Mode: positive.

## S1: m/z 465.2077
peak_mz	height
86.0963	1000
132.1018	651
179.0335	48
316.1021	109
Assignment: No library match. Candidate ion formulas, none certain: C19H33N2O11+ (89% of fragment height); C23H33N2O6S+ (93% of fragment height). Fragments with one fitting formula: 86.0963 C5H12N+. RT 1.1 min.

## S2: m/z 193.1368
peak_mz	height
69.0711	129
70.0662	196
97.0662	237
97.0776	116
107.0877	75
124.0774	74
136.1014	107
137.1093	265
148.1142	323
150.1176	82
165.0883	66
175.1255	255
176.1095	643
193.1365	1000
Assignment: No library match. Formula: undetermined. Mass differences fit NH3 to 176.1095, H2O to 175.1255, CH3NO to 148.1142. Fragments with one fitting formula: 97.0662 C6H9O+. RT 3.2 min.

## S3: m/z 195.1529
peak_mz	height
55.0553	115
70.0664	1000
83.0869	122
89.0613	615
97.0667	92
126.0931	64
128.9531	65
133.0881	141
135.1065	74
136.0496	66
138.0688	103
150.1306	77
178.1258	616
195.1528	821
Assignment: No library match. Formula: undetermined. Mass differences fit NH3 to 178.1258. RT 3.5 min.

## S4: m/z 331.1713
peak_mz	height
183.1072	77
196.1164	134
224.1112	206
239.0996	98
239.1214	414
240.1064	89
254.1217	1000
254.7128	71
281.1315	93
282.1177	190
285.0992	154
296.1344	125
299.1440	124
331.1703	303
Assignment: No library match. Formula: undetermined. Mass differences fit CH4O to 299.1440, H2O + NH3 to 296.1344. RT 3.7 min.

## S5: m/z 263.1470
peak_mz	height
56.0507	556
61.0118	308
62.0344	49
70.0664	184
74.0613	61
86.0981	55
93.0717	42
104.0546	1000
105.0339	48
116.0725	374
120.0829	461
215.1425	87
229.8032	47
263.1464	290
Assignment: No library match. Formula: undetermined. Fragments with one fitting formula: 74.0613 C3H8NO+, 70.0664 C4H8N+, 56.0507 C3H6N+. RT 3.7 min.

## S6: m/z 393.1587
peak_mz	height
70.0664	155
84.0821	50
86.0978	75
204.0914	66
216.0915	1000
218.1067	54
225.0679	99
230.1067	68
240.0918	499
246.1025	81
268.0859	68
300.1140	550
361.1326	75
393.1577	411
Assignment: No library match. Formula: undetermined. Fragments with one fitting formula: 86.0978 C5H12N+, 70.0664 C4H8N+. RT 3.8 min.

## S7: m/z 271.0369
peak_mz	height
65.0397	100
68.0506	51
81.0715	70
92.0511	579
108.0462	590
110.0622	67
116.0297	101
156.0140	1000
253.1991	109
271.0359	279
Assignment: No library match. Formula: undetermined. Fragments with one fitting formula: 68.0506 C4H6N+, 65.0397 C5H5+. RT 3.8 min.

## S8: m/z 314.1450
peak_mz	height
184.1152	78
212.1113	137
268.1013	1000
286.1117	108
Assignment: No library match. Formula: undetermined. Mass differences fit C2H4 to 286.1117, C2H6O to 268.1013. RT 3.8 min.

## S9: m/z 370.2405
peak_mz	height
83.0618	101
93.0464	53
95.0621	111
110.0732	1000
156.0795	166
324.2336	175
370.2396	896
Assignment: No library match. Formula: undetermined. Mass differences fit CH2O2 to 324.2336. Fragments with one fitting formula: 83.0618 C4H7N2+. RT 3.8 min.

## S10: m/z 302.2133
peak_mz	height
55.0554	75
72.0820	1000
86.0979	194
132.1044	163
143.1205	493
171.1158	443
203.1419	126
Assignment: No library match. Formula: undetermined. Fragments with one fitting formula: 86.0979 C5H12N+, 72.0820 C4H10N+, 55.0554 C4H7+. RT 3.9 min.

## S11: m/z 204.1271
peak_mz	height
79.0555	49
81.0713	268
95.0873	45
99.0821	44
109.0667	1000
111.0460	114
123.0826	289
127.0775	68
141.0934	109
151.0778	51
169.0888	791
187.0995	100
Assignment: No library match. Formula: undetermined. Mass differences fit NH3 to 187.0995, H2O + NH3 to 169.0888. Fragments with one fitting formula: 81.0713 C6H9+. RT 3.9 min.

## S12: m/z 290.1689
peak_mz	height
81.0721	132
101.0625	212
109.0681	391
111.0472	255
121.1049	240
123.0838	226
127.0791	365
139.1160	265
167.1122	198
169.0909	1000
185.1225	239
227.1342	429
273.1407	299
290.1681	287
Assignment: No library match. Formula: undetermined. Mass differences fit NH3 to 273.1407. RT 4.0 min.

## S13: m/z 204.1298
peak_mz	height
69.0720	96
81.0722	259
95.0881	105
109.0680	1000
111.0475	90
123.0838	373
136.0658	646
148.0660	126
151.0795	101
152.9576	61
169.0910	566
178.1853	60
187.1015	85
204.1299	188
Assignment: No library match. Formula: undetermined. Mass differences fit C4H8 to 148.0660, C5H8 to 136.0658. RT 4.0 min.

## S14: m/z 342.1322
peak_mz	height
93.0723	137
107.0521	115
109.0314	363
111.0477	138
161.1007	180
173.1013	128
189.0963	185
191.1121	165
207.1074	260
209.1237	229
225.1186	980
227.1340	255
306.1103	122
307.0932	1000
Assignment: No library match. Formula: undetermined. Mass differences fit H2O + NH3 to 307.0932, 2 H2O to 306.1103. RT 4.1 min.

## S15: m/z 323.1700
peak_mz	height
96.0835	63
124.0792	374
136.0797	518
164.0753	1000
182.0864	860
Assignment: Ion formula probably C12H28NaO8+. Another ion of the same compound would help confirm this. Some main peaks are unassigned, so the spectrum may be mixed. RT 4.2 min.

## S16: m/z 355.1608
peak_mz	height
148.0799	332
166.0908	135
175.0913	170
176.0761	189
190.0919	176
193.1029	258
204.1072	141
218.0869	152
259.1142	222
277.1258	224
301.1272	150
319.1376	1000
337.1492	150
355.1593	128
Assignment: Ion formula probably C18H24N2NaO4+. Another ion of the same compound would help confirm this. RT 4.2 min.

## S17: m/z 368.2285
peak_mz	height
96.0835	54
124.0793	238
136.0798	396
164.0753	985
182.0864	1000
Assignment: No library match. Candidate ion formulas, none certain: C20H34NO3S+ (74% of fragment height). RT 4.2 min.

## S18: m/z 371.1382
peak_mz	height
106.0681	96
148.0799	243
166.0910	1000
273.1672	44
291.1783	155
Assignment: Ion formula probably C18H24KN2O4+. Another ion of the same compound would help confirm this. Some main peaks are unassigned, so the spectrum may be mixed. RT 4.4 min.

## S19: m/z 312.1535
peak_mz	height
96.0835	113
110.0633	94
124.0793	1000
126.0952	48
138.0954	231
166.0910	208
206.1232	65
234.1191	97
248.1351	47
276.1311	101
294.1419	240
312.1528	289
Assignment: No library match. Formula: undetermined. Mass differences fit H2O to 294.1419, 2 H2O to 276.1311. RT 4.6 min.

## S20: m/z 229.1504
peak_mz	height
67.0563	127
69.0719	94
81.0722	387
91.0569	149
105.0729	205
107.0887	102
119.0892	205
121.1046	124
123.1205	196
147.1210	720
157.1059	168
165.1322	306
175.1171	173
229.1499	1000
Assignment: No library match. Formula: undetermined. Mass differences fit 3 H2O to 175.1171. RT 4.6 min.

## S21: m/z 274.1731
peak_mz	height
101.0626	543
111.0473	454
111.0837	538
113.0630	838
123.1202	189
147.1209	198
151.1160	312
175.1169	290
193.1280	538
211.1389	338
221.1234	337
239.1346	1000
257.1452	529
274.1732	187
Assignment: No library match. Formula: undetermined. Mass differences fit NH3 to 257.1452, H2O + NH3 to 239.1346. RT 4.6 min.

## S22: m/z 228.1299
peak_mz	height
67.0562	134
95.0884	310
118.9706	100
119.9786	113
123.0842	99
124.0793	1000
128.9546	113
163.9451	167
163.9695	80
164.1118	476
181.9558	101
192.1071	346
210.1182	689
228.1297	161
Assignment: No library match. Formula: undetermined. Mass differences fit H2O to 210.1182, 2 H2O to 192.1071. RT 4.7 min.

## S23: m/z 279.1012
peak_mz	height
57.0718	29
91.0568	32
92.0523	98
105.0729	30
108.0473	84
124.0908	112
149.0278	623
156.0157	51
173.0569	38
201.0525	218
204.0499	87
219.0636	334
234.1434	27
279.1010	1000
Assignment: Ion formula probably C10H19N2O5S+. This spectrum alone may not be enough to confirm it. RT 4.7 min.
Possible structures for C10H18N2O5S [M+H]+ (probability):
gamma-Glutamylmethionine, CSCCC(NC(=O)CCC(N)C(=O)O)C(=O)O (35%)
not listed (65%)

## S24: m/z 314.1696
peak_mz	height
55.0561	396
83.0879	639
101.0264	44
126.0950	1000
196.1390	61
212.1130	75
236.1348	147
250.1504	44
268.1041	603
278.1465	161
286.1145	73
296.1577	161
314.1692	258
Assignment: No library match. Formula: undetermined. Mass differences fit H2O to 296.1577, 2 H2O to 278.1465. RT 4.7 min.

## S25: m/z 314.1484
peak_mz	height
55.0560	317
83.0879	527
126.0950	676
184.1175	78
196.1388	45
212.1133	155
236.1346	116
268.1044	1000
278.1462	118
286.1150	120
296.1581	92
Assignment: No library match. Formula: undetermined. Mass differences fit C2H4 to 286.1150, C2H6O to 268.1044. RT 4.8 min.

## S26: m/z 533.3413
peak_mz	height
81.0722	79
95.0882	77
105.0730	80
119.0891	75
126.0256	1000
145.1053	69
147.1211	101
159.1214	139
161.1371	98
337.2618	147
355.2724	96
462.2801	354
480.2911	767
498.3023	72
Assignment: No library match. Candidate ion formulas, none certain: C30H49N2O4S+ (85% of fragment height). RT 5.0 min.

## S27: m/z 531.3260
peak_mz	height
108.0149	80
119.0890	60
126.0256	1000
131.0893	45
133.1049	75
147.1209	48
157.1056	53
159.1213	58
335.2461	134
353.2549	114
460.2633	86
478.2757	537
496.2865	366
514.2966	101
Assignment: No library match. Formula: undetermined. Mass differences fit NH3 to 514.2966, H2O + NH3 to 496.2865. RT 5.2 min.

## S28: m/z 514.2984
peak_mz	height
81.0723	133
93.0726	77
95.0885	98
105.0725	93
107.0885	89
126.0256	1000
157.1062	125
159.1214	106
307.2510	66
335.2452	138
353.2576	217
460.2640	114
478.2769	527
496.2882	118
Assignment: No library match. Formula: undetermined. Mass differences fit H2O to 496.2882, 2 H2O to 478.2769, 3 H2O to 460.2640. RT 5.2 min.

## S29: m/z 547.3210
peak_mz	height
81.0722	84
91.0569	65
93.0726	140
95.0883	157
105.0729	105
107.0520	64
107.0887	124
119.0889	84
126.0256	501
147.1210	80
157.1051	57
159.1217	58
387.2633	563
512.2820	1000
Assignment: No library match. Candidate ion formulas, none certain: C30H47N2O5S+ (77% of fragment height). Mass differences fit H2O + NH3 to 512.2820. RT 5.2 min.

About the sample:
Sample origin: Mus musculus
MS platform: Q Exactive
Study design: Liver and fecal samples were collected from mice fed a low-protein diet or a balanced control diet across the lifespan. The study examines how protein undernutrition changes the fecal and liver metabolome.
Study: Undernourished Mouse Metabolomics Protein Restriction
